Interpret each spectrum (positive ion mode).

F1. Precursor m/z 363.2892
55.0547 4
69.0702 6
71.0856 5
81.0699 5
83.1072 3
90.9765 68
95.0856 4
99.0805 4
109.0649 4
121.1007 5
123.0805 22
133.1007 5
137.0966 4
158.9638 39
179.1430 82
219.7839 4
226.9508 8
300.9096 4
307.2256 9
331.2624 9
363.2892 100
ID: Ion formula C23H39O3+; adduct and structure open. A better scan would help confirm this. Retention time: 8.0 min.

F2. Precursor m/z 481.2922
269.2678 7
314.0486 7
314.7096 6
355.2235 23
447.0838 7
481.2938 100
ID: Ion formula C28H42NaO5+; adduct and structure open. A better scan would help confirm this. Retention time: 7.8 min.

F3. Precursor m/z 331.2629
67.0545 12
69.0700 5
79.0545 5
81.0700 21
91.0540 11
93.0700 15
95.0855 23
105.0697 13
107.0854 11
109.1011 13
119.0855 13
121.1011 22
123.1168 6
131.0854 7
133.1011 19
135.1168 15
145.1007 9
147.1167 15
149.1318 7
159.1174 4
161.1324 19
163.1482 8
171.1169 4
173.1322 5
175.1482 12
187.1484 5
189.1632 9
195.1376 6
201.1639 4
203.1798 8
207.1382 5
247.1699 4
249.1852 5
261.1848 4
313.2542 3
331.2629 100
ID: Tentatively the lipid FA 22:4;O (C22H36O3, [M+H-H2O]+). Estimated probability 0.84. Retention time: 8.0 min.
Assigned peaks: 331.2629 = precursor | 261.1848 = C17H25O2+ (C5H10 lost) | 249.1852 = C16H25O2+ (C6H10 lost) | 247.1699 = C16H23O2+ (C6H12 lost) | 207.1382 = C13H19O2+ (C9H16 lost) | 203.1798 = C15H23+ (C7H12O2 lost) | 201.1639 = C15H21+ (C7H14O2 lost) | 195.1376 = C12H19O2+ (C10H16 lost) | 189.1632 = C14H21+ (C8H14O2 lost) | 187.1484 = C14H19+ (C8H16O2 lost) | 175.1482 = C13H19+ (C9H16O2 lost) | 173.1322 = C13H17+ (C9H18O2 lost) | 171.1169 = C13H15+ (C9H20O2 lost) | 163.1482 = C12H19+ (C10H16O2 lost) | 161.1324 = C12H17+ (C10H18O2 lost) | 159.1174 = C12H15+ (C10H20O2 lost) | 149.1318 = C11H17+ (C11H18O2 lost) | 147.1167 = C11H15+ (C11H20O2 lost) | 145.1007 = C11H13+ (C11H22O2 lost) | 135.1168 = C10H15+ (C12H20O2 lost) | 133.1011 = C10H13+ (C12H22O2 lost) | 131.0854 = C10H11+ | 123.1168 = C9H15+ | 121.1011 = C9H13+ | 119.0855 = C9H11+ | 109.1011 = C8H13+ | 107.0854 = C8H11+ | 105.0697 = C8H9+ | 95.0855 = C7H11+ | 93.0700 = C7H9+ | 91.0540 = C7H7+ | 81.0700 = C6H9+ | 79.0545 = C6H7+ | 69.0700 = C5H9+ | 67.0545 = C5H7+

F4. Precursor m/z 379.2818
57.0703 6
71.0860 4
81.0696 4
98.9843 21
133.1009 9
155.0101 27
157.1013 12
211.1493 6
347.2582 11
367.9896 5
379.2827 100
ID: Ion C21H40NaO4+, likely [M+Na]+ of C21H40O4; structure open. A better scan would help confirm this. Estimated probability 0.86. Retention time: 7.8 min.
Assigned peaks: 379.2827 = precursor | 157.1013 = C12H13+ | 133.1009 = C10H13+ | 81.0696 = C6H9+ | 71.0860 = C5H11+ | 57.0703 = C4H9+

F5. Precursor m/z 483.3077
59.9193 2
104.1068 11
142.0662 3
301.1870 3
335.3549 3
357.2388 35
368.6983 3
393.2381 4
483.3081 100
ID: Ion formula probably C28H44NaO5+. This ion alone may not settle the call. Retention time: 8.0 min.

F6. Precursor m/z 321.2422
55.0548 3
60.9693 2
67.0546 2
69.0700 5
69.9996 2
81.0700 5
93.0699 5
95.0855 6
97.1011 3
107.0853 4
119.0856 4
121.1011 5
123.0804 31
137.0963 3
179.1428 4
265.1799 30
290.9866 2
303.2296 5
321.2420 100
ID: Ion formula C20H33O3+; adduct and structure open. A better scan would help confirm this. Estimated probability 0.98. Retention time: 7.8 min.
Assigned peaks: 321.2420 = precursor | 265.1799 = C16H25O3+ (C4H8 lost) | 179.1428 = C12H19O+ (C8H14O2 lost) | 137.0963 = C9H13O+ (C11H20O2 lost) | 123.0804 = C8H11O+ (C12H22O2 lost) | 121.1011 = C9H13+ | 119.0856 = C9H11+ | 107.0853 = C8H11+ | 97.1011 = C7H13+ | 95.0855 = C7H11+ | 93.0699 = C7H9+ | 81.0700 = C6H9+ | 69.0700 = C5H9+ | 67.0546 = C5H7+ | 55.0548 = C4H7+

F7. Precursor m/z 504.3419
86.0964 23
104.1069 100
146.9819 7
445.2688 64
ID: Tentatively the lipid LPC O-16:0 (C24H52NO6P, [M+Na]+). Estimated probability 0.64. Retention time: 7.8 min.
Assigned peaks: 445.2688 = C21H43NaO6P+ (C3H9N lost) | 146.9819 = C2H5NaO4P+ | 104.1069 = C5H14NO+ | 86.0964 = C5H12N+

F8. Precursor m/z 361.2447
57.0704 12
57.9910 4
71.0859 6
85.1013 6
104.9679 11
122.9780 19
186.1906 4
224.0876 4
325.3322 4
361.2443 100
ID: Fragments with one fitting formula: 85.1013 C6H13+, 71.0859 C5H11+. Retention time: 7.8 min.

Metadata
Source given for the study: environmental samples
MS platform: Q Exactive
Run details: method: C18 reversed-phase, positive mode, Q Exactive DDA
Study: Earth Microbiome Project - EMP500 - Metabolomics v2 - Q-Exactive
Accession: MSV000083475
